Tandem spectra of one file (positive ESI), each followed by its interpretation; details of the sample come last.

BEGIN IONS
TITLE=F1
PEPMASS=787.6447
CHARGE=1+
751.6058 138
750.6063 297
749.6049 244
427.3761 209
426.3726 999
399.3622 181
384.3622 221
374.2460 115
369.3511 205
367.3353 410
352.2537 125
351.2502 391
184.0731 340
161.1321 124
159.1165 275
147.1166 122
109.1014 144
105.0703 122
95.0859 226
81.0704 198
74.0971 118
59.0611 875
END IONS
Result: Low-mass fragments fit 147.1166 C11H15+, 109.1014 C8H13+, 105.0703 C8H9+, 95.0859 C7H11+, 81.0704 C6H9+, 74.0971 C4H12N+, 59.0611 C2H7N2+. Eluted at 11.3 min.

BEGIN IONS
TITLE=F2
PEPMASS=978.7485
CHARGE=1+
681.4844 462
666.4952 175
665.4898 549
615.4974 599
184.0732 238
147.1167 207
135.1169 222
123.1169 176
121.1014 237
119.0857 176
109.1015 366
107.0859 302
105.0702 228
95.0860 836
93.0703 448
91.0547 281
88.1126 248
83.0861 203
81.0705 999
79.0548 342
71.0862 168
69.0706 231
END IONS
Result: Low-mass fragments fit 147.1167 C11H15+, 135.1169 C10H15+, 123.1169 C9H15+, 121.1014 C9H13+, 119.0857 C9H11+, 109.1015 C8H13+, 107.0859 C8H11+, 105.0702 C8H9+, 95.0860 C7H11+, 93.0703 C7H9+, 91.0547 C7H7+, 88.1126 C5H14N+, 83.0861 C6H11+, 81.0705 C6H9+, 79.0548 C6H7+, 71.0862 C5H11+, 69.0706 C5H9+. Often a marker: 91.0547 (benzyl or tropylium); isomers are possible. Eluted at 11.3 min.

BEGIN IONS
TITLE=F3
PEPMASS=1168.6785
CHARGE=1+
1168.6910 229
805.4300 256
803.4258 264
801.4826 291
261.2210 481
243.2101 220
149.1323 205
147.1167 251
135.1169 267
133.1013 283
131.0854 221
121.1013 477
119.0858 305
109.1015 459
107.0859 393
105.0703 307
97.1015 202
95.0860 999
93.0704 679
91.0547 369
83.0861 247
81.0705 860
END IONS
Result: Low-mass fragments fit 149.1323 C11H17+, 147.1167 C11H15+, 135.1169 C10H15+, 133.1013 C10H13+, 131.0854 C10H11+, 121.1013 C9H13+, 119.0858 C9H11+, 109.1015 C8H13+, 107.0859 C8H11+, 105.0703 C8H9+, 97.1015 C7H13+, 95.0860 C7H11+, 93.0704 C7H9+, 91.0547 C7H7+, 83.0861 C6H11+, 81.0705 C6H9+. Often a marker: 91.0547 (benzyl or tropylium); isomers are possible. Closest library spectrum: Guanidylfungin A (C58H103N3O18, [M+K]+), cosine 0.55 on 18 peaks; too weak to name it. Eluted at 11.4 min.

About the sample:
Sample origin: Homo sapiens
Material: plasma
Extract: chloroform/methanol (2:1)
Dataset: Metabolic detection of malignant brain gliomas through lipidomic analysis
